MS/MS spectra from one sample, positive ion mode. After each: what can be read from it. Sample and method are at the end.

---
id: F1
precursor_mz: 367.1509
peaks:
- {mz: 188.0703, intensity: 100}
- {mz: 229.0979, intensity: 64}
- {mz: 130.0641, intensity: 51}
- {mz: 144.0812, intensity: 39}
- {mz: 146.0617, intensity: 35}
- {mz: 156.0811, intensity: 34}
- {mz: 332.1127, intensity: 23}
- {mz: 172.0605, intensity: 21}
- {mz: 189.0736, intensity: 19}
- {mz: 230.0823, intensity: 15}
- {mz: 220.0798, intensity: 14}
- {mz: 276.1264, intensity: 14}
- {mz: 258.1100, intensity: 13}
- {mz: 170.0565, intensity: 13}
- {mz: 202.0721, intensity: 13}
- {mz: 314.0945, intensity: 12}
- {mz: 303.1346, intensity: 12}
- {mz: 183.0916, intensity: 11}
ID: [M+H]+ of C17H22N2O7; best candidate, uncertain: 1-beta-D-Glucopyranosyl-L-tryptophan, NC(Cc1cn(C2OC(CO)C(O)C(O)C2O)c2ccccc12)C(=O)O. Likely class: Nucleoside and nucleotide analogues. Confidence 0.68. RT = 1.1 min.
Fragment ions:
  332.1127: C17H18NO6+ loss of H2O + NH3
  303.1346: C16H19N2O4+ loss of CH2O2 + H2O
  258.1100: C12H18O6+•
  230.0823: C13H12NO3+
  229.0979: C13H13N2O2+
  202.0721: C8H12NO5+
  188.0703: C11H10NO2+
  183.0916: C12H11N2+
  172.0605: C7H10NO4+
  170.0565: C8H10O4+•
  156.0811: C11H10N+
  144.0812: C10H10N+
Possible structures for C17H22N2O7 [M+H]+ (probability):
  1-beta-D-Glucopyranosyl-L-tryptophan, NC(Cc1cn(C2OC(CO)C(O)C(O)C2O)c2ccccc12)C(=O)O (68%)
  Tryptophan 2-C-mannoside, NC(Cc1c(C2OC(CO)C(O)C(O)C2O)[nH]c2ccccc12)C(=O)O (9%)
  none of these (23%)

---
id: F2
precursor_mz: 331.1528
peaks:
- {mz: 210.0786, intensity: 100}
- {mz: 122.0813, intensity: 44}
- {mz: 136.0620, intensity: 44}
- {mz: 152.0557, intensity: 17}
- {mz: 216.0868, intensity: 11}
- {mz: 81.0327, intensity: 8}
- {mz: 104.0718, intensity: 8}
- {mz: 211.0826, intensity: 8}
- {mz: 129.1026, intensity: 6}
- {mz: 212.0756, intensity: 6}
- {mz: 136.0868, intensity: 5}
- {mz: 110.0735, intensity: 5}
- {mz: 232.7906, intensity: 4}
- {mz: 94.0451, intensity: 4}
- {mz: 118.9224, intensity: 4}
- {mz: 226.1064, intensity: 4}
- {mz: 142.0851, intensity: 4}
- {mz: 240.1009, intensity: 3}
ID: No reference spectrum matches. No confident formula. By mass alone: 136.0868 C7H10N3+, 129.1026 C6H13N2O+, 122.0813 C4H12NO3+. RT = 0.9 min

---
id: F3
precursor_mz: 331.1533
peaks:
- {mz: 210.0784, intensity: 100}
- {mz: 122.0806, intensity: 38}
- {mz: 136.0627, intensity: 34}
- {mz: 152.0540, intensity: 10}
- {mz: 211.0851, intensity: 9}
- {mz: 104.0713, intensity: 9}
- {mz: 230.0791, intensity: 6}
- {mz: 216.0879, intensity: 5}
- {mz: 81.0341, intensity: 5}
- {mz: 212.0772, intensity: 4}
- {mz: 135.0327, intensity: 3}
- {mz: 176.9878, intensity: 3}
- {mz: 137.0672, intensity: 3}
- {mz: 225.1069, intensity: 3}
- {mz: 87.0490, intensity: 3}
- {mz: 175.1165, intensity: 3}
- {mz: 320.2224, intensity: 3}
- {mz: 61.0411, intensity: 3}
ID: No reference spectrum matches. No confident formula. By mass alone: 122.0806 C4H12NO3+, 104.0713 C4H10NO2+. RT = 0.7 min

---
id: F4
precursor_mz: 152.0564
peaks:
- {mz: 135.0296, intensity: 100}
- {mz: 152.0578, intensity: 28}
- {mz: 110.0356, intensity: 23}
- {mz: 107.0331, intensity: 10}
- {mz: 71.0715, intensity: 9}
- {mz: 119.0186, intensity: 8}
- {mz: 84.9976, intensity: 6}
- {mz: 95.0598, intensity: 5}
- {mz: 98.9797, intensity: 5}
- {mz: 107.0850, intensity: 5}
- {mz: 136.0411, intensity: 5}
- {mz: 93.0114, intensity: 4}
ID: Ion formula C5H6N5O+; adduct and structure open. A better scan would help confirm this. Confidence 0.98. RT = 0.6 min.
Fragment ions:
  152.0578: C5H6N5O+ precursor
  135.0296: C5H3N4O+ loss of NH3
  110.0356: C4H4N3O+ loss of CH2N2

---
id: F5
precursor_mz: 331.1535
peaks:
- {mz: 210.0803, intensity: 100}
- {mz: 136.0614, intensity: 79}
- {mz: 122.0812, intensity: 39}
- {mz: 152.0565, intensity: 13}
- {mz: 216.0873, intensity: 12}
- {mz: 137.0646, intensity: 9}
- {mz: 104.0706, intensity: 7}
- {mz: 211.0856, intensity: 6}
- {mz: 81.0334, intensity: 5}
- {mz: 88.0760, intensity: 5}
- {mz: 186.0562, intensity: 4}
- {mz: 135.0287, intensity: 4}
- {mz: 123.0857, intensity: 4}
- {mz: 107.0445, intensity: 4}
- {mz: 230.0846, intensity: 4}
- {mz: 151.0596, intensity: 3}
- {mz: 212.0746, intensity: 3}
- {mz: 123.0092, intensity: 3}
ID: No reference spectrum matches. No confident formula. By mass alone: 122.0812 C4H12NO3+, 104.0706 C4H10NO2+, 88.0760 C4H10NO+. RT = 0.8 min

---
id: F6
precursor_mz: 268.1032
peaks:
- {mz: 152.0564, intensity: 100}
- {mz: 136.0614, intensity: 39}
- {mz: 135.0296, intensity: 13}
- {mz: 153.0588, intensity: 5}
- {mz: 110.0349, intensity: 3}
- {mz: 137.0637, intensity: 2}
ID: [M+H]+ of C10H13N5O4; best candidate, uncertain: 2'-Deoxyguanosine, N=c1nc(O)c2ncn(C3CC(O)C(CO)O3)c2[nH]1. Confidence 0.58. RT = 0.6 min.
Fragment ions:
  152.0564: C5H6N5O+
  136.0614: C5H6N5+
  135.0296: C5H3N4O+
Possible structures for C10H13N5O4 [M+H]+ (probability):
  2'-Deoxyguanosine, N=c1nc(O)c2ncn(C3CC(O)C(CO)O3)c2[nH]1 (58%)
  none of these (42%)

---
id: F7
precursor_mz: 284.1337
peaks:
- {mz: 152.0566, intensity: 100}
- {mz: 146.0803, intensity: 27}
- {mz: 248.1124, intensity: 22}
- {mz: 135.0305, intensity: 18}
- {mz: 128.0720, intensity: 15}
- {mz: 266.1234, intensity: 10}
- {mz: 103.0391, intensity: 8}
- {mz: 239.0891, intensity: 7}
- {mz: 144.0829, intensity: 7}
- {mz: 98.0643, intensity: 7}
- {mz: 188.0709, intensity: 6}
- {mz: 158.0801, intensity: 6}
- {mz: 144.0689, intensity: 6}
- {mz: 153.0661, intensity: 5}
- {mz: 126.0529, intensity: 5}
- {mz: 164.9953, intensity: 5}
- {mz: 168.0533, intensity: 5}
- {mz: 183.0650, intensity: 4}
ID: Tentative composition C10H22NO8+. A better scan would help confirm this. RT = 0.6 min

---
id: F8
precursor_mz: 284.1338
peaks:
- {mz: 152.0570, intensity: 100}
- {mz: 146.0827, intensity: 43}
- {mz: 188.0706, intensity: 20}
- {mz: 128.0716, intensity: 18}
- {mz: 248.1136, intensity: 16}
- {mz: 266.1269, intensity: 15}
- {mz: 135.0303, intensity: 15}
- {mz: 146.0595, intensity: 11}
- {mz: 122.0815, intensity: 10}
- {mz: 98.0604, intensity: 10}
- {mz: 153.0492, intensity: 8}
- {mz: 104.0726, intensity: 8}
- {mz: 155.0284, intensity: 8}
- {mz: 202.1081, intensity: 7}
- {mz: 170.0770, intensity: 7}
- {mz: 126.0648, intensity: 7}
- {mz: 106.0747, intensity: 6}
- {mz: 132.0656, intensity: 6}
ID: Tentative composition C10H22NO8+. A better scan would help confirm this. Much of the strong signal is not assigned to this ion. RT = 0.8 min

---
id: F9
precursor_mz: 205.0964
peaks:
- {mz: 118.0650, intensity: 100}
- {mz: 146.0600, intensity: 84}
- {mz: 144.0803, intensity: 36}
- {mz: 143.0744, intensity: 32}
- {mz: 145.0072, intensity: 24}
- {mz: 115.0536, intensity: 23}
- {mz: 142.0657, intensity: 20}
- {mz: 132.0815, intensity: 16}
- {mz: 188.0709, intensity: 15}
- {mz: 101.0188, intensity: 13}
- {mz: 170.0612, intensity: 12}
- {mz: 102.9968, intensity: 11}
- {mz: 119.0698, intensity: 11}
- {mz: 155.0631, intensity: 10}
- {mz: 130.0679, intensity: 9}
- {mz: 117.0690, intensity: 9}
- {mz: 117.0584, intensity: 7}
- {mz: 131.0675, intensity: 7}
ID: [M+H]+ of C11H12N2O2; best candidate, uncertain: Tryptophan, NC(Cc1c[nH]c2ccccc12)C(=O)O. Confidence 0.69. RT = 0.7 min.
Fragment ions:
  188.0709: C11H10NO2+ loss of NH3
  146.0600: C9H8NO+ loss of C2H5NO
  144.0803: C10H10N+ loss of CH3NO2
  142.0657: C10H8N+ loss of CH5NO2
  132.0815: C9H10N+ loss of C2H3NO2
  118.0650: C8H8N+ loss of C3H5NO2
  117.0690: C9H9+ loss of C2H4N2O2
  115.0536: C9H7+ loss of C2H6N2O2
Possible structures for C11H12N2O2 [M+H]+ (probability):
  Tryptophan, NC(Cc1c[nH]c2ccccc12)C(=O)O (69%)
  none of these (31%)

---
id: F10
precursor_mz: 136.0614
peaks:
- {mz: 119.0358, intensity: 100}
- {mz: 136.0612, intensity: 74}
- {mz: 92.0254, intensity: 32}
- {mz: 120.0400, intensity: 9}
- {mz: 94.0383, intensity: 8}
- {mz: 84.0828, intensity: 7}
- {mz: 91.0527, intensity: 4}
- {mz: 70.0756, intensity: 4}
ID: Ion formula C5H6N5+; adduct and structure open. A better scan would help confirm this. Confidence 0.98. RT = 0.6 min.
Fragment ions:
  136.0612: C5H6N5+ precursor
  119.0358: C5H3N4+ loss of NH3

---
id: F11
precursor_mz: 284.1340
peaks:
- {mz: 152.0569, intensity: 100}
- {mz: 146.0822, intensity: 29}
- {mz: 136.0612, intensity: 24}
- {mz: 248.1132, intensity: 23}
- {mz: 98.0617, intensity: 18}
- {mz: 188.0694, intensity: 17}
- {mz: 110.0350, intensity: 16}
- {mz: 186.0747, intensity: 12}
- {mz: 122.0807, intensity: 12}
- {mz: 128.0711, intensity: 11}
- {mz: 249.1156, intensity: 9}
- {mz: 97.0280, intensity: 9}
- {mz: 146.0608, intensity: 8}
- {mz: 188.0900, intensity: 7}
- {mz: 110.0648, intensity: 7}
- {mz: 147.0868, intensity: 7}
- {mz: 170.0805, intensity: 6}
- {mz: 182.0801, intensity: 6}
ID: Tentative composition C10H22NO8+. A better scan would help confirm this. RT = 0.7 min

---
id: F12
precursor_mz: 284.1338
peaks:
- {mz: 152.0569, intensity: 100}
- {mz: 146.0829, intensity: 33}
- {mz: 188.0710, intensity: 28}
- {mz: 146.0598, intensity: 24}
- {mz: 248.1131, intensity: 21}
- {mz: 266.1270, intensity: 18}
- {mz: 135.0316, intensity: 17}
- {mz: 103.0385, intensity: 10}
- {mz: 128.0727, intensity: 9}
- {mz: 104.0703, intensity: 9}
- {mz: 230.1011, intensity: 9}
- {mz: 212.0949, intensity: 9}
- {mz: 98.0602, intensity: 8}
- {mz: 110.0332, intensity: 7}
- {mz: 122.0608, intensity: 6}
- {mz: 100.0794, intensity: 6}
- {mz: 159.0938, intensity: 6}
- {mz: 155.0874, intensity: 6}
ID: Tentative composition C10H22NO8+. A better scan would help confirm this. RT = 0.8 min

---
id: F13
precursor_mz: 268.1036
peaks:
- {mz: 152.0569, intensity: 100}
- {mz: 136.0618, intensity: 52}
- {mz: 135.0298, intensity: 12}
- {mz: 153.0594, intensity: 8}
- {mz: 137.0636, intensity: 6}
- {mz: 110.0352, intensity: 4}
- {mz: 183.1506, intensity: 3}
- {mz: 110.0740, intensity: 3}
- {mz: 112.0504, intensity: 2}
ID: Likely Adenosine, Nc1ncnc2c1ncn2C1OC(CO)C(O)C1O or a close isomer (C10H13N5O4, [M+H]+). Confidence 0.81. RT = 0.6 min.
Fragment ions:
  152.0569: C5H6N5O+
  136.0618: C5H6N5+
  135.0298: C5H3N4O+
Possible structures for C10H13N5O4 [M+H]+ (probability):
  Adenosine, Nc1ncnc2c1ncn2C1OC(CO)C(O)C1O (40%)
  none of these (60%)

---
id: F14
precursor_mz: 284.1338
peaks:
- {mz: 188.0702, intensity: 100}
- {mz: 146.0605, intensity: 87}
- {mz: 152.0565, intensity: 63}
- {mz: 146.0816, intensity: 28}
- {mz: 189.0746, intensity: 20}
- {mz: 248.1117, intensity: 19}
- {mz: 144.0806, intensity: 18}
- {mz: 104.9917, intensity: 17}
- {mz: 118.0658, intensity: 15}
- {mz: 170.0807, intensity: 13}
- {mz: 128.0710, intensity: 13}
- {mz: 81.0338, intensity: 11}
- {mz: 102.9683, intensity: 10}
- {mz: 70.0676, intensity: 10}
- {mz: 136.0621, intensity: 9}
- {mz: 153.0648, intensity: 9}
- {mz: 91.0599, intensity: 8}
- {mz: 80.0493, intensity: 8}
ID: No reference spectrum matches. No confident formula. By mass alone: 146.0816 C6H12NO3+, 128.0710 C6H10NO2+, 118.0658 C8H8N+, 81.0338 C5H5O+, 80.0493 C5H6N+. RT = 1.1 min

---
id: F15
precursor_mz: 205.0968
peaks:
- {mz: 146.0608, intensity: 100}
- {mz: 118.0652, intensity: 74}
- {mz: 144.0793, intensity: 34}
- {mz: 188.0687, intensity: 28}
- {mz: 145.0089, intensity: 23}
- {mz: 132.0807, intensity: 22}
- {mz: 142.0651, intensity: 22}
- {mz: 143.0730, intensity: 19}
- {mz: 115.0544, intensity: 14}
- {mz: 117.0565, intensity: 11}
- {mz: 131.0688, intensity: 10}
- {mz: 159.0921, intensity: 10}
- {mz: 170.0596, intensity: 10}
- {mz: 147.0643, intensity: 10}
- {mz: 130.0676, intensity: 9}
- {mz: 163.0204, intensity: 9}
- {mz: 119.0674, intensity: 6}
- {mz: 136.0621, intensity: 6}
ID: [M+H]+ of C11H12N2O2; best candidate, uncertain: Tryptophan, NC(Cc1c[nH]c2ccccc12)C(=O)O. Confidence 0.69. RT = 0.7 min.
Fragment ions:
  170.0596: C11H8NO+ loss of H2O + NH3
  159.0921: C10H11N2+ loss of CH2O2
  146.0608: C9H8NO+ loss of C2H5NO
  143.0730: C10H9N+•
  142.0651: C10H8N+ loss of CH5NO2
  132.0807: C9H10N+ loss of C2H3NO2
  118.0652: C8H8N+ loss of C3H5NO2
  117.0565: C8H7N+•
  115.0544: C9H7+ loss of C2H6N2O2
Possible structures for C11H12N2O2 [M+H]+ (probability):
  Tryptophan, NC(Cc1c[nH]c2ccccc12)C(=O)O (69%)
  none of these (31%)

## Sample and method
Instrument: impact
Preparation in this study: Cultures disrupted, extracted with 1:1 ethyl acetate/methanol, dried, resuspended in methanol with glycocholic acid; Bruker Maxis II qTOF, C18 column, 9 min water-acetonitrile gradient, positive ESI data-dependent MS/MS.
Time: 72 h
Medium: Soothill artificial sputum medium
Setting: static 24-well plate, 37 C
Run type: medium control
Project: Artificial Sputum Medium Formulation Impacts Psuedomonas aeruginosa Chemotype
